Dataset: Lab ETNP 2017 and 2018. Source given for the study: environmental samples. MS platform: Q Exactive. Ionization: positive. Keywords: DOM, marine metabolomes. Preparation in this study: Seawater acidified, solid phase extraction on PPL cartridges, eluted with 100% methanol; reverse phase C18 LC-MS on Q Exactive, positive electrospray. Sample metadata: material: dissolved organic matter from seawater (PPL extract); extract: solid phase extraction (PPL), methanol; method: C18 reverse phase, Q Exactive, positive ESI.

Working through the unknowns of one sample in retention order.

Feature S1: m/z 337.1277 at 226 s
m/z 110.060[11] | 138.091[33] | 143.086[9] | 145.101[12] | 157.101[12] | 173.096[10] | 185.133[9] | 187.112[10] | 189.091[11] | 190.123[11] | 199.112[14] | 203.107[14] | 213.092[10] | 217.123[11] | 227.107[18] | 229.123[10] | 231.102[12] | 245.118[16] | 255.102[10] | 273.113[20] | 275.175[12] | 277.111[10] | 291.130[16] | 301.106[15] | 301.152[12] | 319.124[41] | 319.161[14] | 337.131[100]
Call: Precursor loses HCl to 301.152, 2 H2O to 301.106, CH2O2 + H2O to 273.113. Small ions: 157.101 C12H13+, 145.101 C11H13+, 143.086 C11H11+, 138.091 C8H12NO+, 110.060 C6H8NO+. No formula scored well. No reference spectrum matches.

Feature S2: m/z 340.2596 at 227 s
m/z 96.081[21] <C6H10N+> | 113.107[11] <C6H13N2+> | 114.091[22] <C6H12NO+> | 209.165[52] <C12H21N2O+ (loss of C6H13NO2)> | 226.191[4] <C12H24N3O+ (loss of C6H10O2)> | 227.176[22] <C12H23N2O2+ (loss of C6H11NO)> | 276.123[6] | 304.119[5] | 305.102[5] | 305.140[4] | 322.130[9] | 322.166[4] | 322.249[100] <C18H32N3O2+ (loss of H2O)> | 323.111[7] | 340.259[81] <C18H34N3O3+ (precursor)>
Call: Tentatively O=C1CCCCCNC(=O)CCCCCNC(=O)CCCCCN1 (C18H33N3O3, [M+H]+).
Ranked candidates: O=C1CCCCCNC(=O)CCCCCNC(=O)CCCCCN1 as [M+H]+ (0.68); 6-[6-(6-aminohexanoylamino)hexanoylamino]hexanoic acid, NCCCCCC(=O)NCCCCCC(=O)NCCCCCC(=O)O as [M+H-H2O]+ (0.03); none of these (0.29)

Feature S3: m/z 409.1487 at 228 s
m/z 105.070[10] <C8H9+> | 157.102[12] <C12H13+> | 173.097[11] <C12H13O+> | 199.112[10] <C14H15O+> | 211.111[11] <C15H15O+ (loss of C5H10O8)> | 227.108[10] <C15H15O2+ (loss of C5H10O7)> | 229.086[10] <C14H13O3+ (loss of C6H12O6)> | 237.127[10] <C17H17O+ (loss of C3H8O8)> | 239.107[13] <C16H15O2+ (loss of C4H10O7)> | 243.102[11] <C15H15O3+ (loss of C5H10O6)> | 253.123[11] <C17H17O2+ (loss of C3H8O7)> | 255.101[11] <C16H15O3+ (loss of C4H10O6)> | 257.117[12] <C16H17O3+ (loss of C4H8O6)> | 271.097[13] <C16H15O4+ (loss of C4H10O5)> | 271.132[10] <C17H19O3+ (loss of C3H6O6)> | 281.118[14] <C18H17O3+ (loss of C2H8O6)> | 285.112[13] <C17H17O4+ (loss of C3H8O5)> | 299.128[18] <C18H19O4+ (loss of C2H6O5)> | 327.123[23] <C19H19O5+ (loss of CH6O4)> | 331.120[10] | 345.096[10] | 345.135[30] | 363.107[11] <C18H19O8+ (loss of C2H6O)> | 363.148[16] | 373.131[20] | 391.102[13] | 391.145[43] | 409.151[100] <C20H25O9+ (precursor)>
Call: Composition C20H25O9+; not identified further.

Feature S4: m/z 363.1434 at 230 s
m/z 157.101[26] <C12H13+> | 171.081[22] <C12H11O+ (loss of C7H12O6)> | 171.117[24] <C13H15+ (loss of C6H8O7)> | 183.117[22] <C14H15+ (loss of C5H8O7)> | 187.112[22] <C13H15O+ (loss of C6H8O6)> | 199.112[24] <C14H15O+ (loss of C5H8O6)> | 201.091[25] <C13H13O2+ (loss of C6H10O5)> | 203.107[29] <C13H15O2+ (loss of C6H8O5)> | 213.091[31] <C14H13O2+ (loss of C5H10O5)> | 215.107[23] <C14H15O2+ (loss of C5H8O5)> | 227.107[33] <C15H15O2+ (loss of C4H8O5)> | 229.123[32] <C15H17O2+ (loss of C4H6O5)> | 241.122[24] <C16H17O2+ (loss of C3H6O5)> | 255.101[40] <C16H15O3+ (loss of C3H8O4)> | 255.140[22] | 257.118[26] <C16H17O3+ (loss of C3H6O4)> | 259.134[23] <C16H19O3+ (loss of C3H4O4)> | 273.113[33] <C16H17O4+ (loss of C3H6O3)> | 283.098[25] | 283.133[31] <C18H19O3+ (loss of CH4O4)> | 301.108[50] <C17H17O5+ (loss of C2H6O2)> | 301.139[55] | 319.120[41] | 319.158[24] | 329.104[40] | 329.140[26] | 347.112[100] <C18H19O7+ (loss of CH4)> | 347.153[75]
Call: Ion C19H23O7+, likely [M+H]+ of C19H22O7; structure open.

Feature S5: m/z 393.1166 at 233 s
m/z 95.086[10] <C7H11+> | 109.065[6] <C7H9O+> | 147.117[12] <C11H15+> | 163.076[6] <C10H11O2+> | 215.106[7] <C14H15O2+ (loss of C5H6O7)> | 227.107[7] <C15H15O2+ (loss of C4H6O7)> | 241.123[11] <C16H17O2+ (loss of C3H4O7)> | 255.102[9] <C16H15O3+ (loss of C3H6O6)> | 269.118[8] <C17H17O3+ (loss of C2H4O6)> | 273.114[6] | 283.098[9] | 283.133[10] | 287.128[8] <C17H19O4+ (loss of C2H2O5)> | 293.121[6] | 301.109[8] | 301.143[7] | 311.095[6] | 311.129[12] | 329.102[10] <C18H17O6+ (loss of CH2O2 + H2O)> | 329.140[16] | 347.114[10] | 347.153[9] | 357.097[7] <C19H17O7+ (loss of 2 H2O)> | 357.137[10] | 361.133[6] | 375.101[14] | 375.150[27] | 393.116[100] <C19H21O9+ (precursor)>
Call: Tentative composition C19H21O9+. Possibly formed in the source.

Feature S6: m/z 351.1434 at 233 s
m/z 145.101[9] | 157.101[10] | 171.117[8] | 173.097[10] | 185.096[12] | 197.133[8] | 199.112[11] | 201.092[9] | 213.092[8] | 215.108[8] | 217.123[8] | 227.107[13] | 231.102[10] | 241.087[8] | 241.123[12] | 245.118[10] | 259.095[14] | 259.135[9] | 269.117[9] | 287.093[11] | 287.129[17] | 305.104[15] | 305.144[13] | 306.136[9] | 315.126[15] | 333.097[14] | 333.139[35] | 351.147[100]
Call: Small ions: 171.117 C13H15+, 157.101 C12H13+, 145.101 C11H13+. No formula scored well. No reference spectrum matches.

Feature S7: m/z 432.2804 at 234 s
m/z 87.044[5] <C4H7O2+> | 89.060[100] <C4H9O2+ (piece *CCOCCO)> | 133.086[71] <C6H13O3+ (piece *CCOCCOCCO)> | 177.112[19] <C8H17O4+ (piece *CCOCCOCCOCCO)> | 415.254[19] <C18H39O10+ (loss of NH3)>
Call: Likely Nonaethylene glycol, OCCOCCOCCOCCOCCOCCOCCOCCOCCO (C18H38O10, [M+NH4]+). Class: Organooxygen compounds.
Ranked candidates for C18H38O10 [M+NH4]+: Nonaethylene glycol, OCCOCCOCCOCCOCCOCCOCCOCCOCCO (0.88); none of these (0.12)

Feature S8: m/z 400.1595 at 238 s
m/z 199.112[15] <C14H15O+> | 213.091[15] <C14H13O2+ (loss of C4H13NO7)> | 215.107[16] <C14H15O2+ (loss of C4H11NO7)> | 227.106[15] <C15H15O2+ (loss of C3H11NO7)> | 229.123[17] <C15H17O2+ (loss of C3H9NO7)> | 245.119[17] | 255.102[18] <C16H15O3+ (loss of C2H11NO6)> | 259.097[16] <C15H15O4+ (loss of C3H11NO5)> | 273.113[36] <C16H17O4+ (loss of C2H9NO5)> | 275.128[15] <C16H19O4+ (loss of C2H7NO5)> | 277.108[16] <C15H17O5+ (loss of C3H9NO4)> | 287.092[15] <C16H15O5+ (loss of C2H11NO4)> | 291.124[25] <C16H19O5+ (loss of C2H7NO4)> | 301.107[41] <C17H17O5+ (loss of CH9NO4)> | 301.144[25] | 319.118[65] <C17H19O6+ (loss of CH7NO3)> | 319.154[24] | 323.112[14] <C16H19O7+ (loss of C2H7NO2)> | 329.102[27] <C18H17O6+ (loss of H9NO3)> | 329.139[24] | 337.128[40] <C17H21O7+ (loss of CH5NO2)> | 347.112[46] <C18H19O7+ (loss of 2 H2O + NH3)> | 347.150[37] | 359.111[19] | 359.149[20] | 365.122[100] | 365.160[25] | 383.131[54]
Call: Ion C18H26NO9+, likely [M+NH4]+ of C18H22O9; structure open.
